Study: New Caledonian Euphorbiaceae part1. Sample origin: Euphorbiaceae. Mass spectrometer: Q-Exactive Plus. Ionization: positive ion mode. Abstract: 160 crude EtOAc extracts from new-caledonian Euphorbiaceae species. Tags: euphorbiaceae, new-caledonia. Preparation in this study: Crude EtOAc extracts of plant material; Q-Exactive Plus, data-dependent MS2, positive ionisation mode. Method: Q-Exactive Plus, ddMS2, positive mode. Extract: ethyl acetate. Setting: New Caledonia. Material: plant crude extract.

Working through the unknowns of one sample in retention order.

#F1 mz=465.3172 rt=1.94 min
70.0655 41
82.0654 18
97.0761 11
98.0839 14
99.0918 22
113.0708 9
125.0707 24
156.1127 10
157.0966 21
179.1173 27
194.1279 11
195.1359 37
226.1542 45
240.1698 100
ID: Small ions: 156.1127 C7H14N3O+, 113.0708 C5H9N2O+, 99.0918 C5H11N2+, 97.0761 C5H9N2+, 82.0654 C5H8N+, 70.0655 C4H8N+. Often a marker: 70.0655 (proline immonium); isomers are possible. No confident formula. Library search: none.

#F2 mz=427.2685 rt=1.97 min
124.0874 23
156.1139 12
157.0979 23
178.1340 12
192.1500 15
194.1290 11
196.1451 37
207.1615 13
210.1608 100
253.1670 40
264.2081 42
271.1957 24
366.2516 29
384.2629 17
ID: No confident formula. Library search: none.

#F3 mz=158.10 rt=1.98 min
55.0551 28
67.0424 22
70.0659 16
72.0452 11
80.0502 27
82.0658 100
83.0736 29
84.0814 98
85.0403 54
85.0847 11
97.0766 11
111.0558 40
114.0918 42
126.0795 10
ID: C7H13N2O2+; most likely C7H12N2O2 as [M+H]+. No structure assigned. The selected precursor is its M+1 isotope peak.

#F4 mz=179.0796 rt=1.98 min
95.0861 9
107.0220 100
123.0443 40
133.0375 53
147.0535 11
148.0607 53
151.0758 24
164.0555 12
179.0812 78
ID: No confident formula. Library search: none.

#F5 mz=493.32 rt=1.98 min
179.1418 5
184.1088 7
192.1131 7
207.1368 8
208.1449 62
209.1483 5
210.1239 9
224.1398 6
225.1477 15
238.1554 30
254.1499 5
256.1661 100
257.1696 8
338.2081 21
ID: No confident formula. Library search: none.

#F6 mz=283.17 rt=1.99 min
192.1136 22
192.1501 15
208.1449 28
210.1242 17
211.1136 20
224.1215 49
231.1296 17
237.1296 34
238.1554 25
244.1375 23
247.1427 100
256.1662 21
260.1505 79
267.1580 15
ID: No confident formula. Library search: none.

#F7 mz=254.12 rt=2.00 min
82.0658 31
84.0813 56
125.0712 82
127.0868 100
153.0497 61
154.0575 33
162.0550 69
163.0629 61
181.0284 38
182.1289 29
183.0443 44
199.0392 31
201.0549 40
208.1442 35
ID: Small ions: 84.0813 C5H10N+, 82.0658 C5H8N+. Often a marker: 84.0813 (lysine or pipecolate immonium); isomers are possible. No confident formula. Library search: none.

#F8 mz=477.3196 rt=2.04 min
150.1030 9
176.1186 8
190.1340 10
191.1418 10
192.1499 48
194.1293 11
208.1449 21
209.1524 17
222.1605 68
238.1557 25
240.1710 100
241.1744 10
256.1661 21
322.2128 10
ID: No confident formula. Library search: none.

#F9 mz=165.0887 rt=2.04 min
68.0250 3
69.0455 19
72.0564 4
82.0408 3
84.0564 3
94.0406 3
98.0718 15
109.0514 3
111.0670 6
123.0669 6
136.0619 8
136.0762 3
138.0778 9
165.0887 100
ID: Small ions: 138.0778 C5H8N5+, 136.0762 C8H10NO+, 136.0619 C5H6N5+. Often a marker: 136.0762 (tyrosine immonium), 136.0619 (protonated adenine); isomers are possible. No confident formula. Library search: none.

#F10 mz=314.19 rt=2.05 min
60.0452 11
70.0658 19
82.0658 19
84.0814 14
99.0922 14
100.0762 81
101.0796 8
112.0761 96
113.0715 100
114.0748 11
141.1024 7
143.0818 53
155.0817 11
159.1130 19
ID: Small ions: 159.1130 C7H15N2O2+, 155.0817 C7H11N2O2+, 143.0818 C6H11N2O2+, 141.1024 C7H13N2O+, 113.0715 C5H9N2O+, 112.0761 C6H10NO+, 100.0762 C5H10NO+, 99.0922 C5H11N2+, 84.0814 C5H10N+, 82.0658 C5H8N+, 70.0658 C4H8N+, 60.0452 C2H6NO+. Often a marker: 70.0658 (proline immonium); isomers are possible. No confident formula. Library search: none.

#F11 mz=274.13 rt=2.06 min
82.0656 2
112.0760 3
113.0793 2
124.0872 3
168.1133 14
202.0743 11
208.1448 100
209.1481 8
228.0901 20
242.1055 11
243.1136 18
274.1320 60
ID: Small ions: 168.1133 C8H14N3O+. No confident formula. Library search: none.

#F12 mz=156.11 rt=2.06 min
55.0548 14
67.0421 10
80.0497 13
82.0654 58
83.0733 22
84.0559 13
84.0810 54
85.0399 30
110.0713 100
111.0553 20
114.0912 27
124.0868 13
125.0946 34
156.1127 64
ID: Small ions: 110.0713 C5H8N3+. Often a marker: 110.0713 (histidine immonium); isomers are possible. No confident formula. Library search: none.

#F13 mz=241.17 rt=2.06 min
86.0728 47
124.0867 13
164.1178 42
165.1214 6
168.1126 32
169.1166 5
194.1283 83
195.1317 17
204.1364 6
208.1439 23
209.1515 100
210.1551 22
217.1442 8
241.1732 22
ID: No confident formula. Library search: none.

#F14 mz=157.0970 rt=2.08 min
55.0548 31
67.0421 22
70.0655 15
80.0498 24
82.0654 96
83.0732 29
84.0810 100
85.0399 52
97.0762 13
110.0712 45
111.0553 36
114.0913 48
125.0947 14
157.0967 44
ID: Small ions: 111.0553 C5H7N2O+, 110.0712 C5H8N3+, 97.0762 C5H9N2+, 85.0399 C3H5N2O+, 84.0810 C5H10N+, 82.0654 C5H8N+, 80.0498 C5H6N+, 70.0655 C4H8N+, 55.0548 C4H7+. Often a marker: 110.0712 (histidine immonium), 84.0810 (lysine or pipecolate immonium); isomers are possible. No confident formula. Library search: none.

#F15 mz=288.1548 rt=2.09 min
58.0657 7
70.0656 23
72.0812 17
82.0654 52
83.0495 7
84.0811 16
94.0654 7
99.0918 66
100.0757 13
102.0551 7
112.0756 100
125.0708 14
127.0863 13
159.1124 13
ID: Small ions: 102.0551 C4H8NO2+, 100.0757 C5H10NO+, 99.0918 C5H11N2+, 94.0654 C6H8N+, 84.0811 C5H10N+, 83.0495 C5H7O+, 82.0654 C5H8N+, 72.0812 C4H10N+, 70.0656 C4H8N+, 58.0657 C3H8N+. Often a marker: 84.0811 (lysine or pipecolate immonium), 70.0656 (proline immonium); isomers are possible. No confident formula. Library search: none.
